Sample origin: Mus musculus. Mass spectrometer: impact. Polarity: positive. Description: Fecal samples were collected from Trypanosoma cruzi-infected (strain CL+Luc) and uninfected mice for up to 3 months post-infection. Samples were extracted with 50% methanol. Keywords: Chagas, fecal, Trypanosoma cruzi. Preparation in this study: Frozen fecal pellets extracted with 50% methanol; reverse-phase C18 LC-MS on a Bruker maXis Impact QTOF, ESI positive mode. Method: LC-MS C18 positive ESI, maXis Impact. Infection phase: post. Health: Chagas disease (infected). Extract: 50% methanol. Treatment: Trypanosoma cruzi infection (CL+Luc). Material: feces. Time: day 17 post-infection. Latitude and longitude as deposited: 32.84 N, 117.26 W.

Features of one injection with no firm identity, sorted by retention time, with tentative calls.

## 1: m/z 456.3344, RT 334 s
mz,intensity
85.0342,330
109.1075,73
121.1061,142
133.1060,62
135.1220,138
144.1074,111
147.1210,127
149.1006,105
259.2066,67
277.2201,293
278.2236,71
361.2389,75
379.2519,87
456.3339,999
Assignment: Best ion formula, uncertain: C25H46NO6+.

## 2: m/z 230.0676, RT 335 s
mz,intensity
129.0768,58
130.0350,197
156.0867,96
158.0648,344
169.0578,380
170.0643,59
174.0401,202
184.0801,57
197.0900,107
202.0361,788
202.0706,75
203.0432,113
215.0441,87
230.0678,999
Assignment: Ranked ion formulas (unconfirmed): C10H16NOS2+, score 0.31. Losses from the precursor: C2H4 to 202.0361.

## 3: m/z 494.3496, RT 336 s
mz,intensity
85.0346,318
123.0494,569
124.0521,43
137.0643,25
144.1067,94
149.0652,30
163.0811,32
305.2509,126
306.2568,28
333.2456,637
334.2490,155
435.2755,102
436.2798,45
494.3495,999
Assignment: Best ion formula, uncertain: C28H48NO6+. This scan alone may not settle the call.

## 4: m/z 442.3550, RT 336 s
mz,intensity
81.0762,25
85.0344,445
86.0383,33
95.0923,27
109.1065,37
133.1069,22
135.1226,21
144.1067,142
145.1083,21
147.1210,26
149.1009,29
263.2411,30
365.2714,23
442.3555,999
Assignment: Best ion formula, uncertain: C25H48NO5+.

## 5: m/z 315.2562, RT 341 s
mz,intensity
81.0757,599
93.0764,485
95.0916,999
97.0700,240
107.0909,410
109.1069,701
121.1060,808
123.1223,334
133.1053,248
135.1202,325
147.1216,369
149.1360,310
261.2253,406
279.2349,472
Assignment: C18H35O4+; most likely C18H34O4 as [M+H]+. No structure assigned. Some main peaks are unassigned, so the spectrum may be mixed.

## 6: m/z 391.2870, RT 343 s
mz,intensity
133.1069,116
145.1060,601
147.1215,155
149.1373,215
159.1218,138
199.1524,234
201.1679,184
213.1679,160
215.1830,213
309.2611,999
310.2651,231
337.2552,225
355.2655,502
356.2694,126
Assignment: Composition C24H39O4+; not identified further. This scan alone may not settle the call. Some main peaks are unassigned, so the spectrum may be mixed.

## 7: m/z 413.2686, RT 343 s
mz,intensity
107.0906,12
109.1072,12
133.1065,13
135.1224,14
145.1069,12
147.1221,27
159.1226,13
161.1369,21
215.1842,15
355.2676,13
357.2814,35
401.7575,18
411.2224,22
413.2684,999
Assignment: C24H38NaO4+; most likely C24H38O4 as [M+Na]+. No structure assigned.

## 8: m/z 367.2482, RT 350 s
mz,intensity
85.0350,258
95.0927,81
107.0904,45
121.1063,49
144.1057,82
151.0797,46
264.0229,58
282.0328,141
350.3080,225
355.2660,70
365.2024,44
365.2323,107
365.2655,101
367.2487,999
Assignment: Best ion formula, uncertain: C21H35O5+. This scan alone may not settle the call.

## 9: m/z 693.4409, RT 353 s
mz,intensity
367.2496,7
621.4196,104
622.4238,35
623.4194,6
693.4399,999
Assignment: [M+Na]+ of C33H66O13; probably CCCCCCCCCCOCCOCCOCCOCCOCCOCCOCCOCCOCCOCCOCCC(=O)O or a near isomer.

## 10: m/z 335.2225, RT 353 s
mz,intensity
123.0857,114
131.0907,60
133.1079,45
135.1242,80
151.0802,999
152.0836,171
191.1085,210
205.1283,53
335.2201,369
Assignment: Best ion formula, uncertain: C20H31O4+. This scan alone may not settle the call. Some main peaks are unassigned, so the spectrum may be mixed.

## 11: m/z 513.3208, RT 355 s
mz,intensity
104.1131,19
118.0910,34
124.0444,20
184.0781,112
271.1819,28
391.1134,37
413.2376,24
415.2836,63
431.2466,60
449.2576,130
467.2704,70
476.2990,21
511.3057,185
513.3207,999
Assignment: Best ion formula, uncertain: C29H46NaO6+. This scan alone may not settle the call.

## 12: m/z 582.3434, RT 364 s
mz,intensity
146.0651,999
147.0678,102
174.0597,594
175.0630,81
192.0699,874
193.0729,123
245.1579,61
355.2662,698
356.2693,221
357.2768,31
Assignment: Best ion formula, uncertain: C34H48NO7+. This scan alone may not settle the call.

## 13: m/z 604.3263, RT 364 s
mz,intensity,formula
174.0605,30,
192.0696,56,
214.0515,999,C12H8NO3+
215.0543,132,
355.2679,39,
357.2793,61,
413.2695,381,
414.2732,107,
431.2785,40,
449.2589,42,
604.3253,811,C34H47NNaO7+ precursor
Assignment: Best ion formula, uncertain: C34H47NNaO7+.
Ranked candidates for C34H47NO7 [M+Na]+: CC(CCC(=O)O)C1CCC2C3C(O)CC4CC(OC(=O)CC5C(=O)Nc6ccccc65)CCC4(C)C3CC(O)C12C (in silico) 23% | something else 77%

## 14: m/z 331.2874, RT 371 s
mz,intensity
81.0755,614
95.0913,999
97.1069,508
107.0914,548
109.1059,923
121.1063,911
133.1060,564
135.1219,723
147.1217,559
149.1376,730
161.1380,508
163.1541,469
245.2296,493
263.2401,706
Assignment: C19H39O4+; most likely C19H38O4 as [M+H]+. No structure assigned. Some main peaks are unassigned, so the spectrum may be mixed.

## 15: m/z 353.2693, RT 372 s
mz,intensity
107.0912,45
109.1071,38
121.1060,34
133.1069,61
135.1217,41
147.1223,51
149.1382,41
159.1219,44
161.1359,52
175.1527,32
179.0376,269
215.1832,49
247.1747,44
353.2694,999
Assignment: Best ion formula, uncertain: C21H37O4+. This scan alone may not settle the call.

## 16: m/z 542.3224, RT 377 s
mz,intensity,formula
86.1026,61,
104.1128,364,
105.1172,41,
146.9867,205,
184.0772,80,C12H10NO+
337.2760,70,
338.2748,47,
439.2387,38,
451.4948,49,
483.2488,999,C23H41NaO7P+ (loss of C3H9N)
484.2536,274,
498.4960,44,
539.2999,34,
542.3259,140,C26H50NNaO7P+ precursor
Assignment: Best ion formula, uncertain: C26H50NNaO7P+. Likely class: Glycerophospholipids.

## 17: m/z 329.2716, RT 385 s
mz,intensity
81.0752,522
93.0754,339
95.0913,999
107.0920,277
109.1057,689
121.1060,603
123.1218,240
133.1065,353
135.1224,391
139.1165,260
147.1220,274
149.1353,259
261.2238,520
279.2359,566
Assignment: Best ion formula, uncertain: C19H37O4+. This scan alone may not settle the call. Some main peaks are unassigned, so the spectrum may be mixed.

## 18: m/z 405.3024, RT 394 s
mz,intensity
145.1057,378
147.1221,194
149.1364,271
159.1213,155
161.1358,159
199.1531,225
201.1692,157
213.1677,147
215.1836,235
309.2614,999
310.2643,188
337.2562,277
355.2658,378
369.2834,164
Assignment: Best ion formula, uncertain: C25H41O4+. This scan alone may not settle the call. Some main peaks are unassigned, so the spectrum may be mixed.

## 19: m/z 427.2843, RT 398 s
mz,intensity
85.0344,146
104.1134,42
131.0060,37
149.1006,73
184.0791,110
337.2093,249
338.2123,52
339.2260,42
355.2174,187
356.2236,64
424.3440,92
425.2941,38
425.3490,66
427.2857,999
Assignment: Best ion formula, uncertain: C25H40NaO4+. Another ion of the same compound would help confirm this.

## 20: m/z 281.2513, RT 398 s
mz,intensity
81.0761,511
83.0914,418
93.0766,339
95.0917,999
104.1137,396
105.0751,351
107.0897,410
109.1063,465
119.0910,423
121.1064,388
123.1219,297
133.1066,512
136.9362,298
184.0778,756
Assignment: Composition C18H33O2+; not identified further. Some main peaks are unassigned, so the spectrum may be mixed.

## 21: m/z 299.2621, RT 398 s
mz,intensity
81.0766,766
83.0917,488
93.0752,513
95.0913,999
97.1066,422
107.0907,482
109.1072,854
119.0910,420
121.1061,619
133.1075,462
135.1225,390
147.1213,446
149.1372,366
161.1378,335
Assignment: Best ion formula, uncertain: C18H35O3+. Another ion of the same compound would help confirm this. Some main peaks are unassigned, so the spectrum may be mixed.

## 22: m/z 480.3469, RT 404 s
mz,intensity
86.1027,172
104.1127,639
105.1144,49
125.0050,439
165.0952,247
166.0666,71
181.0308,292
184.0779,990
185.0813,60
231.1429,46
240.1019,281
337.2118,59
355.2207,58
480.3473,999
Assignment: Composition C24H51NO6P+; not identified further. Some main peaks are unassigned, so the spectrum may be mixed.

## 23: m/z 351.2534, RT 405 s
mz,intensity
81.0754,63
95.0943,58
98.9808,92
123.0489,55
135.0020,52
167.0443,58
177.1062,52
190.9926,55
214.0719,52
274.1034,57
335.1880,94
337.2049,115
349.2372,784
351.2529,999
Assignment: Best ion formula, uncertain: C19H36NaO4+. Another ion of the same compound would help confirm this.

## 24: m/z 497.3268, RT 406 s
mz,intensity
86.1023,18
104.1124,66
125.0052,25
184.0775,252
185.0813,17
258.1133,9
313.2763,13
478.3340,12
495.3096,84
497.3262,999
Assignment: Best ion formula, uncertain: C29H46NaO5+. This scan alone may not settle the call.

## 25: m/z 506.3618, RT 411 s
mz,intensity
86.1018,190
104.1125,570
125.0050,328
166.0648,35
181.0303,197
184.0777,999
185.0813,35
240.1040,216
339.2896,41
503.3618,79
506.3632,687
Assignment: C26H53NO6P+; most likely C26H52NO6P as [M+H]+. No structure assigned.

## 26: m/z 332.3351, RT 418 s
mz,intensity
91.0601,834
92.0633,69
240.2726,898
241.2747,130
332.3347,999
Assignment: Best ion formula, uncertain: C23H42N+. This scan alone may not settle the call. Some main peaks are unassigned, so the spectrum may be mixed.

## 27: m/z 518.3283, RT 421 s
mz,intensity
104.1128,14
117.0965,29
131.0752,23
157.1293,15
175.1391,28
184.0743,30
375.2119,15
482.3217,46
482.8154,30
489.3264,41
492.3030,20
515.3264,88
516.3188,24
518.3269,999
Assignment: Best ion formula, uncertain: C26H49NO7P+.

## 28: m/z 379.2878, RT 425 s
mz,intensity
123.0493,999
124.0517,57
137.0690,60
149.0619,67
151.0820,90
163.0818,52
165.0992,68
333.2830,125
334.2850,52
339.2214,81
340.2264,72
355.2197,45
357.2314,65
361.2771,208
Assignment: Best ion formula, uncertain: C23H39O4+. This scan alone may not settle the call. Some main peaks are unassigned, so the spectrum may be mixed.

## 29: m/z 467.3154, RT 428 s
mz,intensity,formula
151.0793,18,
173.0622,6,C11H9O2+
194.1305,5,
317.2484,141,
318.2530,23,
339.2217,16,
340.2262,7,
357.2344,10,
465.2994,18,
467.3149,999,C28H44NaO4+ precursor
Assignment: Best ion formula, uncertain: C28H44NaO4+. This scan alone may not settle the call.
